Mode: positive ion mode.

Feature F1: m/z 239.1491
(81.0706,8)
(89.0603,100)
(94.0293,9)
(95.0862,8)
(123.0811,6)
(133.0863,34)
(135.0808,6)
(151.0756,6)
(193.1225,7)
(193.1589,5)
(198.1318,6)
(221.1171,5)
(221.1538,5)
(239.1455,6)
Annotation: [M+H]+ of C10H22O6, probably pentaethylene glycol, OCCOCCOCCOCCOCCO. Observed at 0.7 min.
Chance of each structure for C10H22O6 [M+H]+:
- pentaethylene glycol, OCCOCCOCCOCCOCCO 0.78
- something else 0.22
Annotated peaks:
- 151.0756 C9H11O2+ (loss of CH12O4)
- 135.0808 C9H11O+
- 133.0863 C6H13O3+
- 123.0811 C8H11O+
- 95.0862 C7H11+
- 89.0603 C4H9O2+
- 81.0706 C6H9+

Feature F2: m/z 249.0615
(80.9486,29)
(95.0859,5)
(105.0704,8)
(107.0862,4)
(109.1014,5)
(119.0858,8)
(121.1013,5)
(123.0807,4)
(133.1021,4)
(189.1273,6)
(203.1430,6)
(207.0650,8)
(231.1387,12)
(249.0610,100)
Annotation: No confident match or formula. Observed at 0.7 min.

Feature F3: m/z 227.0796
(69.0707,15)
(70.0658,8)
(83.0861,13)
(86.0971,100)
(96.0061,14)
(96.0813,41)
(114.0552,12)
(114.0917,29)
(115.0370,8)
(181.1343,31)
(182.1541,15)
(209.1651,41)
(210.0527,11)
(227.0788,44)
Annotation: Composition C11H12N2NaO2+; not identified further. This ion alone may not settle the call. Observed at 0.8 min.

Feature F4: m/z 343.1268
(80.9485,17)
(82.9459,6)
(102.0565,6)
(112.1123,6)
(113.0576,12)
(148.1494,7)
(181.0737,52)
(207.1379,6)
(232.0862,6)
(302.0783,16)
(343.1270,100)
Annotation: Ion C16H20N2NaO5+, likely [M+Na]+ of C16H20N2O5; structure open. Likely class: Carboxylic acids and derivatives. This ion alone may not settle the call. Observed at 2.9 min.
Annotated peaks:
- 343.1270 precursor
- 207.1379 C13H19O2+
- 181.0737 C10H10N2Na+
- 113.0576 C4H10NaO2+
- 112.1123 C7H14N+

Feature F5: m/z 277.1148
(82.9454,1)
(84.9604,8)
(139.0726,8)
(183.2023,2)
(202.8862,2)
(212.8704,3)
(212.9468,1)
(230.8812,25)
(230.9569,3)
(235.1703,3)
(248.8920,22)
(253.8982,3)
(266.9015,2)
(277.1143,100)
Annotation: No annotation. Observed at 3.0 min.

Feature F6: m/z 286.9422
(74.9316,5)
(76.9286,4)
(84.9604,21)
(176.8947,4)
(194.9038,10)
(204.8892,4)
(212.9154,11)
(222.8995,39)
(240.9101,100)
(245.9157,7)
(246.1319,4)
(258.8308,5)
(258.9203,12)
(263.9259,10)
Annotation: Likely inorganic or metal-containing ion. Observed at 3.0 min.

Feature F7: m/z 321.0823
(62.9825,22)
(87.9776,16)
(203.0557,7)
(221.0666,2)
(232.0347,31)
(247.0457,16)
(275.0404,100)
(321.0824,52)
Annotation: Losses from the precursor: C2H6O to 275.0404. Ranked ion formulas (unconfirmed): C9H19N2NaO7P+ (score 0.18, explains 71%). Observed at 3.2 min.

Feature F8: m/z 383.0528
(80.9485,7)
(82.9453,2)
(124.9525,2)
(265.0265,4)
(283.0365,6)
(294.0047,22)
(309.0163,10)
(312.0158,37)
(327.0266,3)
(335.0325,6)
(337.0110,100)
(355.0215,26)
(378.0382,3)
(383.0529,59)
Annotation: Losses from the precursor: C2H4 to 355.0215, C2H6O to 337.0110. Observed at 3.2 min.

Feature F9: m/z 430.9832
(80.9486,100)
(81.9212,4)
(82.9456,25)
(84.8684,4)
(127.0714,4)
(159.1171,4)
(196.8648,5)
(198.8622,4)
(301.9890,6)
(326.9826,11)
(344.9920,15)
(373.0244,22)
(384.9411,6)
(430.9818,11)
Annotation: Likely inorganic or metal-containing ion. Observed at 3.2 min.

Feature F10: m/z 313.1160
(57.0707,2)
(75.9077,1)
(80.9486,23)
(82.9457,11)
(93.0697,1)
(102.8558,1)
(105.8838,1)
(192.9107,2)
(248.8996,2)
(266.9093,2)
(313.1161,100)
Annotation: Composition C15H18N2NaO4+; not identified further. This ion alone may not settle the call. Observed at 3.8 min.

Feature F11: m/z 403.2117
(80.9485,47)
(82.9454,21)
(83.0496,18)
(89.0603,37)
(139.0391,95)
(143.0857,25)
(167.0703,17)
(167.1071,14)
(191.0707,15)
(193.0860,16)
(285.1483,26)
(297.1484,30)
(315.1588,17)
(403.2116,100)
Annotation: Likely Citreoviridin, COc1cc(=O)oc(C=CC=CC=CC(C)=CC2(C)OC(C)C(C)(O)C2O)c1C or a close isomer (C23H30O6, [M+H]+). Observed at 4.2 min.
Chance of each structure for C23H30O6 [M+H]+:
- Citreoviridin, COc1cc(=O)oc(C=CC=CC=CC(C)=CC2(C)OC(C)C(C)(O)C2O)c1C 0.48
- Citreoviridin 1b, COc1cc(C=CC=CC=CC(C)=CC2(C)OC(C)C(C)(O)C2O)oc(=O)c1C 0.24
- something else 0.28
Annotated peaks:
- 403.2116 precursor
- 297.1484 C19H21O3+
- 285.1483 C18H21O3+
- 193.0860 C11H13O3+
- 191.0707 C11H11O3+
- 167.1071 C10H15O2+
- 167.0703 C9H11O3+
- 143.0857 C11H11+
- 139.0391 C7H7O3+
- 83.0496 C5H7O+

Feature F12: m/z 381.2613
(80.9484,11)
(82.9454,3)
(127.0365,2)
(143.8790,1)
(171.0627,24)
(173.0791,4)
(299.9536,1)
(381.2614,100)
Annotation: Ion C20H38NaO5+, likely [M+Na]+ of C20H38O5; structure open. This ion alone may not settle the call. Observed at 4.7 min.
Annotated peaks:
- 381.2614 precursor
- 173.0791 C6H14NaO4+
- 171.0627 C6H12NaO4+
- 127.0365 C4H8NaO3+

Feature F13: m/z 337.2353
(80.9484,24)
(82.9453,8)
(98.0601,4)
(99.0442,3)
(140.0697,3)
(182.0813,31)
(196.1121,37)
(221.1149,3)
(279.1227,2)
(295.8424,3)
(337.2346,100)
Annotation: Small ions: 99.0442 C5H7O2+, 98.0601 C5H8NO+. Observed at 4.8 min.

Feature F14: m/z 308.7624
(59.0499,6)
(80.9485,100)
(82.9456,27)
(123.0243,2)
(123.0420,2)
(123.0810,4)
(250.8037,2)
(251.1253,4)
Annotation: Likely inorganic or metal-containing ion. Observed at 4.8 min.

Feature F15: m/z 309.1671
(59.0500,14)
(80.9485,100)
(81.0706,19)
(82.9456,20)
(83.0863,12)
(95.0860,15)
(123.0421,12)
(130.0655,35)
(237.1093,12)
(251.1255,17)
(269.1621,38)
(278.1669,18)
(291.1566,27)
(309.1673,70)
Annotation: Losses from the precursor: H2O to 291.1566. Small ions: 130.0655 C9H8N+, 95.0860 C7H11+. Often a marker: 130.0655 (indole methylene); isomers are possible. Observed at 4.9 min.

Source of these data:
Acquired on: Q Exactive
Run type: standard
Material: tryptophan-conjugated bile acid standard
Project: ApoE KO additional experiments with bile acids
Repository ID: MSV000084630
